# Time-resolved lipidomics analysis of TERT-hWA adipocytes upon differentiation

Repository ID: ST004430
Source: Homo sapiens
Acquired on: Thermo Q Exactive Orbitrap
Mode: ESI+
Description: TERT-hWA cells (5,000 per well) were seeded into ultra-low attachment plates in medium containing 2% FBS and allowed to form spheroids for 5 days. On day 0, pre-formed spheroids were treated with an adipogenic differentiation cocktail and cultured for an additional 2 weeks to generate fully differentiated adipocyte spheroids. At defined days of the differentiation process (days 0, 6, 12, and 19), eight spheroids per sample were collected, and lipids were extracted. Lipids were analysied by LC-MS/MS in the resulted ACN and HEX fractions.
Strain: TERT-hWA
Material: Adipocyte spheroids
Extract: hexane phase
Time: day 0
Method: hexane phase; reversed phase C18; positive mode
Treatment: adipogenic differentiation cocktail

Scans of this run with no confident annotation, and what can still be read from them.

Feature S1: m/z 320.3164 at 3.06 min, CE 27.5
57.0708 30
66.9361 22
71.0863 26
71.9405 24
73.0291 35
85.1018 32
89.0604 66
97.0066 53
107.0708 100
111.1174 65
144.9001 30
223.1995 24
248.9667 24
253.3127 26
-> Tentative composition C18H42NO3+.
Peaks:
- 111.1174: C8H15+
- 107.0708: C4H11O3+
- 85.1018: C6H13+
- 73.0291: C3H5O2+
- 71.0863: C5H11+
- 57.0708: C4H9+
Chance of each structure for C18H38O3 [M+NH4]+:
- 2-(2-tetradecoxyethoxy)ethanol, CCCCCCCCCCCCCCOCCOCCO 0.22
- something else 0.78

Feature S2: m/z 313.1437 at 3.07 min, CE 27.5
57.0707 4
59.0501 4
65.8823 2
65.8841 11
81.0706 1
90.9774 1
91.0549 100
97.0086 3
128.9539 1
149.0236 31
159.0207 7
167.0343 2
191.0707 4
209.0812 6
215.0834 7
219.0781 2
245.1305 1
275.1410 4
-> Likely Benzyl butyl phthalate, CCCCOC(=O)c1ccccc1C(=O)OCc1ccccc1 or a close isomer (C19H20O4, [M+H]+). Class: Benzene and substituted derivatives.
Peaks:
- 209.0812: C11H13O4+ loss of C8H8
- 149.0236: C8H5O3+ loss of C11H16O
- 91.0549: C7H7+
- 59.0501: C3H7O+
Chance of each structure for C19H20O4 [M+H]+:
- Benzyl butyl phthalate, CCCCOC(=O)c1ccccc1C(=O)OCc1ccccc1 0.83
- something else 0.17

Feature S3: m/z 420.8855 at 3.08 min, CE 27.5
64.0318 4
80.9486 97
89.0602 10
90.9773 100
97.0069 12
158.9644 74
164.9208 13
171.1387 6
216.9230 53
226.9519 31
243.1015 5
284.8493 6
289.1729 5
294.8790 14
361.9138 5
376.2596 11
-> Reads as inorganic or metal-containing ion.
